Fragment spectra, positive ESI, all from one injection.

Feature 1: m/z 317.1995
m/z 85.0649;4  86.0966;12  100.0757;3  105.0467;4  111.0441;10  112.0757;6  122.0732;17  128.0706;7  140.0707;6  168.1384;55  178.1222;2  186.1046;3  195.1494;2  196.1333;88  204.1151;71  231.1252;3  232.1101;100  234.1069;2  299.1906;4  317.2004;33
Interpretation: By mass alone: 168.1384 C10H18NO+, 140.0707 C7H10NO2+, 112.0757 C6H10NO+, 111.0441 C6H7O2+, 86.0966 C5H12N+. Elutes at 7.6 min.

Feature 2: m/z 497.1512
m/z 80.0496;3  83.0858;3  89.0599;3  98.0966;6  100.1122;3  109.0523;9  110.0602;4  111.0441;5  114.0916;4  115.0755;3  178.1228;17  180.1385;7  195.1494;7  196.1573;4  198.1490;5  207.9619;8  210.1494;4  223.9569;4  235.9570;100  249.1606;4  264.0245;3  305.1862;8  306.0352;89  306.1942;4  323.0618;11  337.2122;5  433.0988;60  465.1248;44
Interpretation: Losses from the precursor: CH4O to 465.1248. By mass alone: 98.0966 C6H12N+. Elutes at 7.6 min.

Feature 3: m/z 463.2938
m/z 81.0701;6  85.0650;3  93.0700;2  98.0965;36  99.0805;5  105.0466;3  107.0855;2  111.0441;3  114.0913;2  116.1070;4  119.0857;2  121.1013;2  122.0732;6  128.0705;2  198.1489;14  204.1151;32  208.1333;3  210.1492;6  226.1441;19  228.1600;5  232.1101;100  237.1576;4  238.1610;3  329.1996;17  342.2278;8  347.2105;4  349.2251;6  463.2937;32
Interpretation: By mass alone: 98.0965 C6H12N+, 81.0701 C6H9+. Elutes at 7.6 min.

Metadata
Source given for the study: environmental samples
MS platform: Q Exactive
Study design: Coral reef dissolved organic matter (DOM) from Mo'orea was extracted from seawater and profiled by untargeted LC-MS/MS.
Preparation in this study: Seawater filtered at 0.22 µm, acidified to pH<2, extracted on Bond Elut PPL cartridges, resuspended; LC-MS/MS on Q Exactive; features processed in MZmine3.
Setting: coral reef, Mo'orea
Material: seawater DOM (PPL extract)
Method: Q Exactive LC-MS/MS, PPL extract
Dataset: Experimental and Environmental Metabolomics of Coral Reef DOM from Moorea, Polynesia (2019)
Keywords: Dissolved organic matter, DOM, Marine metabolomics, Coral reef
